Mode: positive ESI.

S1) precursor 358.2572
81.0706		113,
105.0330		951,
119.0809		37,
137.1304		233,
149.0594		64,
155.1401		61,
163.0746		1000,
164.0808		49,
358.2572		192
Composition C19H36NO5+; not identified further. This scan alone may not settle the call. Confidence 0.98. Elutes at 283 s.
Assigned peaks: 81.0706 C6H9+; 105.0330 C7H5O+; 137.1304 C10H17+; 149.0594 C9H9O2+; 163.0746 C10H11O2+; 358.2572 C19H36NO5+ precursor

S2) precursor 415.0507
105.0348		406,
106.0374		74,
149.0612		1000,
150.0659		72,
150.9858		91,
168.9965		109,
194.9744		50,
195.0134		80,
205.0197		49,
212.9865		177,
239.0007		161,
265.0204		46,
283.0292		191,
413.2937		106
Candidate ion formulas, none certain: C16H15O13+ (89% of fragment height). Elutes at 430 s.

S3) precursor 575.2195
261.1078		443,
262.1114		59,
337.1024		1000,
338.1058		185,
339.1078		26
Best ion formula, uncertain: C31H36NaO9+. Confidence 0.60. Elutes at 276 s.
Assigned peaks: 261.1078 C13H18NaO4+

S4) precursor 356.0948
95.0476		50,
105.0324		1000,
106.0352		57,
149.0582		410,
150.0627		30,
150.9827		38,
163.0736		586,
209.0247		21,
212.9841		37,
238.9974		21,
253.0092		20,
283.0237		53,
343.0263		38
No confident match or formula. Elutes at 412 s.

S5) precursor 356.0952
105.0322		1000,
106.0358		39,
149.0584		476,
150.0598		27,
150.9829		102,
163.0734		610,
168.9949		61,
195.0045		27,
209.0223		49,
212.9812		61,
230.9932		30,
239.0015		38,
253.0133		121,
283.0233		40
Not annotated. Elutes at 403 s.

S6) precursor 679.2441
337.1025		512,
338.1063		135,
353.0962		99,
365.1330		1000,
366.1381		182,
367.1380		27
Candidate ion formulas, none certain: C29H43O18+ (100% of fragment height). Elutes at 315 s.

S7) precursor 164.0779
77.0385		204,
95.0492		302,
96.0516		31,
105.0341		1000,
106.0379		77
Composition C10H11O2+; not identified further. The selected precursor is its M+1 isotope peak. Confidence 0.97. Elutes at 273 s.

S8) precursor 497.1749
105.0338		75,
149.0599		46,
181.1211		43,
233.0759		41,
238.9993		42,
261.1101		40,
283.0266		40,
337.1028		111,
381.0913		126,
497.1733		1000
C25H30NaO9+; most likely C25H30O9 as [M+Na]+. No structure assigned. Likely class: Benzene and substituted derivatives. This scan alone may not settle the call. Confidence 0.86. Elutes at 338 s.
Assigned peaks: 105.0338 C7H5O+; 149.0599 C9H9O2+; 233.0759 C11H14NaO4+; 381.0913 C19H18NaO7+; 497.1733 C25H30NaO9+ precursor

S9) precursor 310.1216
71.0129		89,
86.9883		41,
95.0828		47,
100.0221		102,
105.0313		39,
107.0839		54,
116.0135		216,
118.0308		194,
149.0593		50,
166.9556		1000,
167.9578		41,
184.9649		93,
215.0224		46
Best ion formula, uncertain: C12H25NO4PS+. Confidence 0.67. Elutes at 304 s.
Assigned peaks: 86.9883 C3H3OS+; 100.0221 C4H6NS+; 107.0839 C8H11+; 118.0308 C4H8NOS+; 166.9556 C3H4O4PS+
Chance of each structure for C12H24NO4PS [M+H]+: 0.13 CCCCOP(=O)(OCCCC)SC=CC(=O)NC (in silico); 0.87 other

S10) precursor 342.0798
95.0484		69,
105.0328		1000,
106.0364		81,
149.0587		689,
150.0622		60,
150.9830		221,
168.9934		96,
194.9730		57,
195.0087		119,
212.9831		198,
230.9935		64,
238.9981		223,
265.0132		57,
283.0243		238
Probably not a sample metabolite as such: calcium adduct ion, CaC17H19N2OCl+. Confidence 0.55. Elutes at 361 s.

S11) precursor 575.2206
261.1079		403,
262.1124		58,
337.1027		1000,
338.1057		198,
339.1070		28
Best ion formula, uncertain: C31H36NaO9+. Confidence 0.60. Elutes at 274 s.
Assigned peaks: 261.1079 C13H18NaO4+

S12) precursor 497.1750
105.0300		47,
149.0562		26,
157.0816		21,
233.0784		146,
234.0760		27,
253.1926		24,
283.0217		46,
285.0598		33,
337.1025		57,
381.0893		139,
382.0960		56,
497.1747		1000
C25H30NaO9+; most likely C25H30O9 as [M+Na]+. No structure assigned. Likely class: Benzene and substituted derivatives. Confidence 0.87. Elutes at 340 s.
Assigned peaks: 105.0300 C5H6NaO+; 149.0562 C7H10NaO2+; 157.0816 C6H14NaO3+; 381.0893 C19H18NaO7+; 497.1747 C25H30NaO9+ precursor

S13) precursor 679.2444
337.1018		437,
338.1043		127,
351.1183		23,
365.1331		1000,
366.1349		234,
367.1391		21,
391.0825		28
C38H40NaO10+; most likely C19H20O5 as [2M+Na]+. No structure assigned. Likely class: Benzene and substituted derivatives. This ion alone may not settle the call. Confidence 0.85. Elutes at 381 s.

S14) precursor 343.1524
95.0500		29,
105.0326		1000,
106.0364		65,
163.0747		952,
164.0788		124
[M+H]+ of C20H22O5; best candidate, uncertain: Di(propylene glycol) dibenzoate, CC(COCC(C)OC(=O)c1ccccc1)OC(=O)c1ccccc1. Likely class: Benzene and substituted derivatives. Confidence 0.61. Elutes at 272 s.
Assigned peaks: 105.0326 C7H5O+; 163.0747 C10H11O2+
Chance of each structure for C20H22O5 [M+H]+: 0.61 Di(propylene glycol) dibenzoate, CC(COCC(C)OC(=O)c1ccccc1)OC(=O)c1ccccc1; 0.11 2-(2-benzoyloxypropoxy)propyl benzoate, CC(COC(=O)c1ccccc1)OCC(C)OC(=O)c1ccccc1; 0.10 3-(3-benzoyloxypropoxy)propyl benzoate, O=C(OCCCOCCCOC(=O)c1ccccc1)c1ccccc1; 0.09 2-(1-benzoyloxypropan-2-yloxy)propyl benzoate, CC(COC(=O)c1ccccc1)OC(C)COC(=O)c1ccccc1; 0.09 other

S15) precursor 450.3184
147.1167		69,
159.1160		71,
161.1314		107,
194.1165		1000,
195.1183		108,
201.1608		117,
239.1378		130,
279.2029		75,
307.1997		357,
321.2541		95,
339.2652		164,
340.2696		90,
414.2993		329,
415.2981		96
[M+H]+ of C26H43NO5; best candidate, uncertain: glycodeoxycholic acid, CC(CCC(=O)NCC(=O)O)C1CCC2C3CCC4CC(O)CCC4(C)C3CC(O)C12C. Likely class: Steroids and steroid derivatives. This scan alone may not settle the call. Confidence 0.52. Elutes at 324 s.
Assigned peaks: 147.1167 C11H15+; 159.1160 C12H15+; 161.1314 C12H17+; 194.1165 C11H16NO2+; 321.2541 C24H33+; 339.2652 C24H35O+; 414.2993 C26H40NO3+
Chance of each structure for C26H43NO5 [M+H]+: 0.52 glycodeoxycholic acid, CC(CCC(=O)NCC(=O)O)C1CCC2C3CCC4CC(O)CCC4(C)C3CC(O)C12C; 0.03 CC(CCC(=O)NCC(=O)O)C1CCC2C3C(O)CC4C(O)CCCC4(C)C3CCC12C; 0.45 other

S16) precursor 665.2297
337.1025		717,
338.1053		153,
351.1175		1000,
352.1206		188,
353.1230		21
Candidate ion formulas, none certain: C28H41O18+ (93% of fragment height). Elutes at 382 s.

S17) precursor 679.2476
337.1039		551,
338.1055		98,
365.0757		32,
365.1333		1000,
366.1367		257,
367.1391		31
Candidate ion formulas, none certain: C33H44O13P+ (100% of fragment height). Elutes at 285 s.

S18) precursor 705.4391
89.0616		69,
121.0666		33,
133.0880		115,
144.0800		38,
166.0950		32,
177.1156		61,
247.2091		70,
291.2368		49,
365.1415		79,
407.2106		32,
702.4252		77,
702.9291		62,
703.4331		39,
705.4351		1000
No confident match or formula. Elutes at 418 s.

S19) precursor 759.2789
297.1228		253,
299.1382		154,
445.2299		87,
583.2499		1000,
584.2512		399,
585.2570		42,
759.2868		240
C39H43N4O12+; most likely C39H42N4O12 as [M+H]+. No structure assigned. Elutes at 284 s.

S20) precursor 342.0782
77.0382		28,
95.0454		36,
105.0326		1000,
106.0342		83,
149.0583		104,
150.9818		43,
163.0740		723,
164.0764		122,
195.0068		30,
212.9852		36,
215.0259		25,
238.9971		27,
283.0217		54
Best ion formula, uncertain: C15H18Cl2N3O2+. This spectrum alone may not be enough to confirm it. Confidence 0.63. Elutes at 351 s.
Assigned peaks: 105.0326 C7H5O+; 149.0583 C9H9O2+; 150.9818 C4H5Cl2N2+; 163.0740 C10H11O2+
Chance of each structure for C15H17Cl2N3O2 [M+H]+: 0.51 Propiconazole, CCCC1COC(Cn2cncn2)(c2ccc(Cl)cc2Cl)O1; 0.49 other

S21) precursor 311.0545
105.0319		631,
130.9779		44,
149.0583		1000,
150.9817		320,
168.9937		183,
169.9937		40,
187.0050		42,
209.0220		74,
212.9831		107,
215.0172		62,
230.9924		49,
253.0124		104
Unknown. Elutes at 397 s.

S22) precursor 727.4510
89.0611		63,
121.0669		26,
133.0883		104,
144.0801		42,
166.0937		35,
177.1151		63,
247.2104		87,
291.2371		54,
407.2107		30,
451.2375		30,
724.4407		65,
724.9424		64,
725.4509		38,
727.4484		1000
By mass alone: 89.0611 C4H9O2+. Elutes at 418 s.

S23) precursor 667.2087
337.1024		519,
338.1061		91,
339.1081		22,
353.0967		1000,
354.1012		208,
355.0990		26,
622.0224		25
Candidate ion formulas, none certain: C27H39O19+ (95% of fragment height). Elutes at 311 s.

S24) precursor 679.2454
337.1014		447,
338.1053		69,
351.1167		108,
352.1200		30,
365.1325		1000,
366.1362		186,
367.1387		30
C38H40NaO10+; most likely C19H20O5 as [2M+Na]+. No structure assigned. This ion alone may not settle the call. Confidence 0.83. Elutes at 382 s.

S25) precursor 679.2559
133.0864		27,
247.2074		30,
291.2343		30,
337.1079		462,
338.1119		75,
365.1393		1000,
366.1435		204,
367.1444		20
Candidate ion formulas, none certain: C33H43O15+ (91% of fragment height). Elutes at 429 s.

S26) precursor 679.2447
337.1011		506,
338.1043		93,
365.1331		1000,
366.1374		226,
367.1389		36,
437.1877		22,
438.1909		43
Candidate ion formulas, none certain: C29H43O18+ (97% of fragment height). Elutes at 349 s.

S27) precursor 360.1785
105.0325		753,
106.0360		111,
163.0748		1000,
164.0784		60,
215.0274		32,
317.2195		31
[M+NH4]+ of C20H22O5; best candidate, uncertain: Di(propylene glycol) dibenzoate, CC(COCC(C)OC(=O)c1ccccc1)OC(=O)c1ccccc1. Likely class: Benzene and substituted derivatives. Confidence 0.63. Elutes at 299 s.
Assigned peaks: 105.0325 C7H5O+; 163.0748 C10H11O2+
Chance of each structure for C20H22O5 [M+NH4]+: 0.63 Di(propylene glycol) dibenzoate, CC(COCC(C)OC(=O)c1ccccc1)OC(=O)c1ccccc1; 0.14 2-(2-benzoyloxypropoxy)propyl benzoate, CC(COC(=O)c1ccccc1)OCC(C)OC(=O)c1ccccc1; 0.06 2-(1-benzoyloxypropan-2-yloxy)propyl benzoate, CC(COC(=O)c1ccccc1)OC(C)COC(=O)c1ccccc1; 0.04 3-(3-benzoyloxypropoxy)propyl benzoate, O=C(OCCCOCCCOC(=O)c1ccccc1)c1ccccc1; 0.13 other

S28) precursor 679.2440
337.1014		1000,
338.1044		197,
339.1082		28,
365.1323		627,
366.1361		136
Candidate ion formulas, none certain: C29H43O18+ (100% of fragment height). Elutes at 397 s.

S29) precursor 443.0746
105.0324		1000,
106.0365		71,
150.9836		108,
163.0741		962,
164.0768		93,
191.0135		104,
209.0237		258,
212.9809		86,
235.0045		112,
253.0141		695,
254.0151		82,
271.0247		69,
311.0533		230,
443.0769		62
Candidate ion formulas, none certain: C17H19N2O10S+ (96% of fragment height). Elutes at 404 s.

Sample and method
Sample origin: Homo sapiens
MS platform: maXis
Preparation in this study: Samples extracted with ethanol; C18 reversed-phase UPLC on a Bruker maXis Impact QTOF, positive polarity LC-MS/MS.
Material: feces
Method: C18 RP-UPLC maXis Impact positive mode
Clinical group: healthy late preterm infant
